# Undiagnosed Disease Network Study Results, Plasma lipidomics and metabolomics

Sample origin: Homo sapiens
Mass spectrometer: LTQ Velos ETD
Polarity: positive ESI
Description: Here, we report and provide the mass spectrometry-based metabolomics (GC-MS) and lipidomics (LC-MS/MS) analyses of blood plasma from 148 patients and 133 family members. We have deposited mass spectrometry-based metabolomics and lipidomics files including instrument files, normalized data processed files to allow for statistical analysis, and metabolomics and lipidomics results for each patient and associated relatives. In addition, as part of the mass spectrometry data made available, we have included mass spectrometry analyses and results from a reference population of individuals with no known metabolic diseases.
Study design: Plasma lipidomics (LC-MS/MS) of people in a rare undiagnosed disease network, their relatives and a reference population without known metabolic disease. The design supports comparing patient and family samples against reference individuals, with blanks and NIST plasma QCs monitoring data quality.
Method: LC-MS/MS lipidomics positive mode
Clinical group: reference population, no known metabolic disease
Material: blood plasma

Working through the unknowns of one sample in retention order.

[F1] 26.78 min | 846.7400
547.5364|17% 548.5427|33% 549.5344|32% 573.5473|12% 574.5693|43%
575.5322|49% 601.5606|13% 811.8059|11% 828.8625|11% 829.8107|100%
Best ion formula, uncertain: C53H98NO6+. The selected precursor is its M+2 isotope peak.

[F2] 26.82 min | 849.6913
547.4714|12%[C35H63O4+] 548.4741|2% 569.4532|14% 570.4560|3% 573.4864|8%
595.4689|11% 596.4728|2% 599.5026|4% 621.4845|6%[C39H66NaO4+] 849.6921|100%[C53H94NaO6+ (precursor)]
Best ion formula, uncertain: C53H94NaO6+.

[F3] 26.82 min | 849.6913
547.5945|8% 567.5954|14% 569.5760|100% 571.5476|12% 573.6034|6%
593.6027|13%[C43H77+] 595.5984|82%[C39H79O3+] 597.5917|8%[C40H78NaO+] 621.6142|53%[C41H81O3+] 623.6355|8%
Ion formula C53H94NaO6+; adduct and structure open. Likely class: Glycerolipids. This scan alone may not settle the call.

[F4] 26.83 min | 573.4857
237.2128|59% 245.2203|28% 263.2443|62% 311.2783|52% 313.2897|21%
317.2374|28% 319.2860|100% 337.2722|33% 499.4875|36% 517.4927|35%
Best ion formula, uncertain: C37H65O4+.

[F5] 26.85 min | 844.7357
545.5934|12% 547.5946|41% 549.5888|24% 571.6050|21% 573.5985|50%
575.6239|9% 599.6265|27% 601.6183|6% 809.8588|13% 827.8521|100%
Best ion formula, uncertain: C53H98NO6+. This scan alone may not settle the call.

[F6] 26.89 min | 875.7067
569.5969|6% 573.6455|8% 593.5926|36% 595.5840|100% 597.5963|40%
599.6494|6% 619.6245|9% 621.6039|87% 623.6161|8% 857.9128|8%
Ion formula C55H96NaO6+; adduct and structure open. This scan alone may not settle the call.

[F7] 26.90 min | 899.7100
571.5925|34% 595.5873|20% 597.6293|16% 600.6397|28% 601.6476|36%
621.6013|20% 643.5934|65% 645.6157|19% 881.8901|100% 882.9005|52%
Ion formula C57H96NaO6+; adduct and structure open. This scan alone may not settle the call.

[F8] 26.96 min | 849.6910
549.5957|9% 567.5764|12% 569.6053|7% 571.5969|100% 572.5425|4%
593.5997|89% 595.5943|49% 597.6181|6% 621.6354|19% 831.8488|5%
Ion formula C53H94NaO6+; adduct and structure open. This scan alone may not settle the call.

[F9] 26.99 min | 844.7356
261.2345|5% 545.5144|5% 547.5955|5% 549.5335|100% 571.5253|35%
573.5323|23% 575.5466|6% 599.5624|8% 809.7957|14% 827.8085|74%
Ion formula C53H98NO6+; adduct and structure open. This scan alone may not settle the call.

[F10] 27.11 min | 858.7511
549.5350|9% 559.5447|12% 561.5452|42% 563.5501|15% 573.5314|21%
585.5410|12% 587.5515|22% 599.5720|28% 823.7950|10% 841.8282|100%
Best ion formula, uncertain: C54H100NO6+.

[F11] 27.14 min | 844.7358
287.2537|6% 523.5055|100%[C34H67O3+] 545.4877|6% 549.5394|7%[C40H69+] 551.5448|20%
571.5097|37%[C38H67O3+] 577.5671|75%[C42H73+] 599.5475|13% 809.7553|6% 827.7812|76%
C53H98NO6+; most likely C53H94O6 as [M+NH4]+. No structure assigned. Likely class: Glycerolipids. This scan alone may not settle the call.

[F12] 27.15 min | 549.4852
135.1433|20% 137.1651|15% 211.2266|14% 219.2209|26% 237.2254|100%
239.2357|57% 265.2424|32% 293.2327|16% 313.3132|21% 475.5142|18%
Best ion formula, uncertain: C35H65O4+.

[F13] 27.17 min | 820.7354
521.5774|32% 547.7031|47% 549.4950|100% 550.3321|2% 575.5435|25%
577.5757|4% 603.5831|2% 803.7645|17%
Best ion formula, uncertain: C51H98NO6+.

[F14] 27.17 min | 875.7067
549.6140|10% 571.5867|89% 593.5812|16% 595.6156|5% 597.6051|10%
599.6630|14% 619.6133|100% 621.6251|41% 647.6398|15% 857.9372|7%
Ion formula C55H96NaO6+; adduct and structure open. This scan alone may not settle the call.

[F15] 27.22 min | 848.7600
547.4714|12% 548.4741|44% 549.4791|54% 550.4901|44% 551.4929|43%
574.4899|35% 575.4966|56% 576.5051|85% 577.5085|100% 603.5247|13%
Best ion formula, uncertain: C53H100NO6+. The selected precursor is its M+2 isotope peak.

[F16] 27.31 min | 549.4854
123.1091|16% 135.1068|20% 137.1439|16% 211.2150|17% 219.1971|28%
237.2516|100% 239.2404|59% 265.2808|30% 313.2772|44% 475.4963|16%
Ion formula C35H65O4+; adduct and structure open. This scan alone may not settle the call.

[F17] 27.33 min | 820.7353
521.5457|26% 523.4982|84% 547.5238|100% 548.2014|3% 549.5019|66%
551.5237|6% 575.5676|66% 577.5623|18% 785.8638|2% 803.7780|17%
Ion formula C51H98NO6+; adduct and structure open. This scan alone may not settle the call.

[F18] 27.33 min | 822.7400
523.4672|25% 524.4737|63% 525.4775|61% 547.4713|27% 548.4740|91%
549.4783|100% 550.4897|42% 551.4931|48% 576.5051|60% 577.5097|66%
Best ion formula, uncertain: C51H98NO6+. The selected precursor is its M+2 isotope peak.

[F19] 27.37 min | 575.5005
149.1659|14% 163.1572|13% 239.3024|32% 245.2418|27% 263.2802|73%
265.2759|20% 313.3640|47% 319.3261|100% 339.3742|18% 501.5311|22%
Ion formula C37H67O4+; adduct and structure open. This scan alone may not settle the call.

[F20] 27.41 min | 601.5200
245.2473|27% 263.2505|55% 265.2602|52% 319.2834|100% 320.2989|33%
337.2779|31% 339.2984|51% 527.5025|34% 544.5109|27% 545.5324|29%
Best ion formula, uncertain: C39H69O4+. This scan alone may not settle the call.

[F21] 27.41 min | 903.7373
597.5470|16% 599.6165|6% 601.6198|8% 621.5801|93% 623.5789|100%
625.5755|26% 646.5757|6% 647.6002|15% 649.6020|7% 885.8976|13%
Best ion formula, uncertain: C57H100NaO6+. This scan alone may not settle the call.

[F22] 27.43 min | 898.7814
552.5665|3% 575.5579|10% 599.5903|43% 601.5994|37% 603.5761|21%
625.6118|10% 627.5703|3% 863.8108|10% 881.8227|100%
Ion formula C57H104NO6+; adduct and structure open. This scan alone may not settle the call.

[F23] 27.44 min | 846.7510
523.5076|5%[C34H67O3+] 547.5187|12% 549.5547|52% 551.5413|59%[C39H69N+•] 573.5333|100%
575.5398|36%[C38H71O3+] 577.5641|18% 601.5690|10% 811.7815|19% 829.7737|61%
Best ion formula, uncertain: C53H100NO6+.

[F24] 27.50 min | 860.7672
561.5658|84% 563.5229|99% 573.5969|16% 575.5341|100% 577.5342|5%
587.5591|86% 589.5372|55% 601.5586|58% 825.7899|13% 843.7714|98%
Best ion formula, uncertain: C54H102NO6+.

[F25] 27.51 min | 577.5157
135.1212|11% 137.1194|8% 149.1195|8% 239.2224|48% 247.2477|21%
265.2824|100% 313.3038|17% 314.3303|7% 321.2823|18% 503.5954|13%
Ion formula C37H69O4+; adduct and structure open. This scan alone may not settle the call.

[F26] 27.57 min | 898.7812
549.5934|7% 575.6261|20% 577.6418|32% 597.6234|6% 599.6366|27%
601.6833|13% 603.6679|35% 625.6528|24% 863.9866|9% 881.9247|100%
Best ion formula, uncertain: C57H104NO6+.

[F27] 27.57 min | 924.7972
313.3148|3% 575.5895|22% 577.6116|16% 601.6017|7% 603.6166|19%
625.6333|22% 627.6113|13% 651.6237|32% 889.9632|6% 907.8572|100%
Best ion formula, uncertain: C59H106NO6+.

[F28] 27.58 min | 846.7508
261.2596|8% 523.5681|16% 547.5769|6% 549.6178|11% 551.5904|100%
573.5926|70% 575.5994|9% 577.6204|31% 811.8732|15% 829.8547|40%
Best ion formula, uncertain: C53H100NO6+. Much of the strong signal is not assigned to this ion.

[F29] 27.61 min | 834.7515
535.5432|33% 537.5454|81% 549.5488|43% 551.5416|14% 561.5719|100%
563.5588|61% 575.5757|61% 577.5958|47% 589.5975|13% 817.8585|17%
Best ion formula, uncertain: C52H100NO6+.

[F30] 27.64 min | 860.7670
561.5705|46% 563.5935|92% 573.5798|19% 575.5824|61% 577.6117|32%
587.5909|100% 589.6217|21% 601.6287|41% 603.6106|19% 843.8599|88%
Best ion formula, uncertain: C54H102NO6+.

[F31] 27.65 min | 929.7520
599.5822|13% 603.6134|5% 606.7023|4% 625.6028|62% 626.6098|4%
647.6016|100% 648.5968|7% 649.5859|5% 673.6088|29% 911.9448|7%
Ion formula C59H102NaO6+; adduct and structure open. This scan alone may not settle the call.

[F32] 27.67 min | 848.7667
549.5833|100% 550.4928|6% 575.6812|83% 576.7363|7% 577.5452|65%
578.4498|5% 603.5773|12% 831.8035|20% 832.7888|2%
Ion formula C53H102NO6+; adduct and structure open. This scan alone may not settle the call.

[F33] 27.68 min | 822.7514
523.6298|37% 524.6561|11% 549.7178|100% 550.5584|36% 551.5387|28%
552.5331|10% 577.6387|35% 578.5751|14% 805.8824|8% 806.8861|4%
Best ion formula, uncertain: C51H100NO6+.

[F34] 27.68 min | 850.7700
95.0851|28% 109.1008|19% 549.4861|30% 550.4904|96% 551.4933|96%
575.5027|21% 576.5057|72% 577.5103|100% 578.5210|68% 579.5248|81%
Best ion formula, uncertain: C53H102NO6+. The selected precursor is its M+2 isotope peak.
